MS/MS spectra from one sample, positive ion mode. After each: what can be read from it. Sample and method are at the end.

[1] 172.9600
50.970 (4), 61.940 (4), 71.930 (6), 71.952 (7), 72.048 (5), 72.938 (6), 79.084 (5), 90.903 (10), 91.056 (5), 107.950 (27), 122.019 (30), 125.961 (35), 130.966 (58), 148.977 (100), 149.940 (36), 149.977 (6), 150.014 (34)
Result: Likely inorganic or metal-containing ion. (p = 0.80). RT 603 s.

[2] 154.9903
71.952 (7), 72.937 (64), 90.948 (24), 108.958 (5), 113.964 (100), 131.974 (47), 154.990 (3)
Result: Likely inorganic or metal-containing ion. (p = 0.80). RT 604 s.

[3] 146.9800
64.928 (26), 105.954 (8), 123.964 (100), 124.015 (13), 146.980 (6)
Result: Likely inorganic or metal-containing ion. (p = 0.80). RT 608 s.

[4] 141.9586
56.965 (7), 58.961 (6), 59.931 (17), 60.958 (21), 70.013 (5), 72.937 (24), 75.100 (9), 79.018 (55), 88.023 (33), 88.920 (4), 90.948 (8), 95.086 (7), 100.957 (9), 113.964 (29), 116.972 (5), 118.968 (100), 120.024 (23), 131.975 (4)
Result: Likely inorganic or metal-containing ion. (p = 0.80). RT 609 s.

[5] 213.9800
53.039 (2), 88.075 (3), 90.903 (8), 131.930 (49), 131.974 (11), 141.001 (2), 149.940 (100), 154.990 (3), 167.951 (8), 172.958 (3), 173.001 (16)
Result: Likely inorganic or metal-containing ion. (p = 0.80). RT 609 s.

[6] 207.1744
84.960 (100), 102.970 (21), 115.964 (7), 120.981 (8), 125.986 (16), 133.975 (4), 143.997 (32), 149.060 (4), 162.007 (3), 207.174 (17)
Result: Ion formula probably C14H23O+. This spectrum alone may not be enough to confirm it. Much of the strong signal is not assigned to this ion. RT 610 s.

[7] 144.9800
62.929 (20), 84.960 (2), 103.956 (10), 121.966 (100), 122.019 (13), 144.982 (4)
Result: Likely inorganic or metal-containing ion. (p = 0.80). RT 610 s.

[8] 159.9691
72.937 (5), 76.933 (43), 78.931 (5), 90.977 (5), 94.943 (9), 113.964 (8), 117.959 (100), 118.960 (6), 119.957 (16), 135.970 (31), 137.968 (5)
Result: Likely inorganic or metal-containing ion. (p = 0.80). RT 611 s.

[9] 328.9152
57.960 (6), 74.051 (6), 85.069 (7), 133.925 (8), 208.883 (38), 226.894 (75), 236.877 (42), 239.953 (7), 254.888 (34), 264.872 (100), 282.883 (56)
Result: Likely inorganic or metal-containing ion. (p = 0.80). RT 611 s.

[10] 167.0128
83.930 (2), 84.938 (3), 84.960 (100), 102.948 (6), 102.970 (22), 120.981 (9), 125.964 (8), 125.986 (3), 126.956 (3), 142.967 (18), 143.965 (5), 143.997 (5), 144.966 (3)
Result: Likely inorganic or metal-containing ion. (p = 0.80). RT 613 s.

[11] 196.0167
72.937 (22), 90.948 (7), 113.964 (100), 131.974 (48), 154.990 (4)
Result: Likely inorganic or metal-containing ion. (p = 0.80). RT 613 s.

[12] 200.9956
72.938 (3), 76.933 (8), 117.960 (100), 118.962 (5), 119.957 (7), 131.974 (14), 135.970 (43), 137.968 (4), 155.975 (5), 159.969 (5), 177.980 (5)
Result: Likely inorganic or metal-containing ion. (p = 0.80). RT 613 s.

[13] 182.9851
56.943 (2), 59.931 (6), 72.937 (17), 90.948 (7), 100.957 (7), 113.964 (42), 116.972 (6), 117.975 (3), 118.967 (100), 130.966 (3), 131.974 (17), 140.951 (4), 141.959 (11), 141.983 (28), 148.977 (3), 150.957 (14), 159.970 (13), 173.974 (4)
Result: Likely inorganic or metal-containing ion. (p = 0.80). RT 614 s.

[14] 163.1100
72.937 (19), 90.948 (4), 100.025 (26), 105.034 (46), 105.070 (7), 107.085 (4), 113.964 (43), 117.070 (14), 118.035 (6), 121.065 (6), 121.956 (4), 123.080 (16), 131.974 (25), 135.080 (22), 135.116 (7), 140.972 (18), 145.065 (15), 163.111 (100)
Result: Precursor loses CO to 135.116. RT 615 s.

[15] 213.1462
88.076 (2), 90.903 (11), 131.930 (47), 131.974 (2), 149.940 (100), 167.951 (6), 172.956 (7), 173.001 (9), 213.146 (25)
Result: Likely inorganic or metal-containing ion. (p = 0.80). RT 615 s.

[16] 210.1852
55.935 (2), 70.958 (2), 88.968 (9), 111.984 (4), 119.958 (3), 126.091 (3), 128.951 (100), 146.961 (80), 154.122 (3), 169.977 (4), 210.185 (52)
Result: Likely inorganic or metal-containing ion. (p = 0.80). RT 616 s.

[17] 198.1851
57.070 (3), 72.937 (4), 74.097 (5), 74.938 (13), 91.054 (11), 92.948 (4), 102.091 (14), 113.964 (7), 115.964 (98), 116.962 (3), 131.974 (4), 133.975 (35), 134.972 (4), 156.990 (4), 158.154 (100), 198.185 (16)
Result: Ion formula probably C12H24NO+. This spectrum alone may not be enough to confirm it. Much of the strong signal is not assigned to this ion. RT 619 s.

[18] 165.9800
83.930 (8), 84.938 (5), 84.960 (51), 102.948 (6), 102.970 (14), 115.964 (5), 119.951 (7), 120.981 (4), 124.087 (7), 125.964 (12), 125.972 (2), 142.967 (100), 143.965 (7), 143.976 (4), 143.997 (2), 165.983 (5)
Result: Likely inorganic or metal-containing ion. (p = 0.80). RT 619 s.

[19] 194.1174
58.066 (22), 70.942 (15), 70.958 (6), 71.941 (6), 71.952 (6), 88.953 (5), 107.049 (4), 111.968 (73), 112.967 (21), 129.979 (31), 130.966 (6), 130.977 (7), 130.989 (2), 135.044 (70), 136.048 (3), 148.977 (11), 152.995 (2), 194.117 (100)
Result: Ion C11H16NO2+, likely [M]+ of C11H16NO2; structure open. RT 621 s.

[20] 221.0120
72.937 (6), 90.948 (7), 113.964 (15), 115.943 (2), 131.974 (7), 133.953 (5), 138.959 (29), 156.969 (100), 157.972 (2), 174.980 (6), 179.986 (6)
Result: Likely inorganic or metal-containing ion. (p = 0.80). RT 621 s.

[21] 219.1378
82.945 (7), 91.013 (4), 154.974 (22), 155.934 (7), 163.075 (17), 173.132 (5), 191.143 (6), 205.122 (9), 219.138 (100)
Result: Ion formula probably C14H19O2+. This spectrum alone may not be enough to confirm it. RT 622 s.

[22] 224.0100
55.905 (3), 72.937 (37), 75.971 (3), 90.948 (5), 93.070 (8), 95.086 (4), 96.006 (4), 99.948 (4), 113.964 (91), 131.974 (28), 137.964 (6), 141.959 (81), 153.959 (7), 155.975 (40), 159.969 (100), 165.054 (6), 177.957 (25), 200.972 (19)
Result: Likely inorganic or metal-containing ion. (p = 0.80). RT 623 s.

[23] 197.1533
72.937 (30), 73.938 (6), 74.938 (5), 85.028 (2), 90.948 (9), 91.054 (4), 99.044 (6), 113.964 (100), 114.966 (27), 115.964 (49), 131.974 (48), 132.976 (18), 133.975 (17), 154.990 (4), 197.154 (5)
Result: Likely inorganic or metal-containing ion. (p = 0.80). RT 626 s.

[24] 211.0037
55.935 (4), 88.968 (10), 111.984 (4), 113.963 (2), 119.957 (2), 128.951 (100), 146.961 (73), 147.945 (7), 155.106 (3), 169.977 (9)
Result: Likely inorganic or metal-containing ion. (p = 0.80). RT 628 s.

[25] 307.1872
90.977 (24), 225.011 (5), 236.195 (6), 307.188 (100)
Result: Ion formula probably C16H28NaO4+. Another ion of the same compound would help confirm this. RT 629 s.

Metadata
Acquired on: Q Exactive
Run type: blank
Data set: Fecal characterization test dataset
Tags: feces
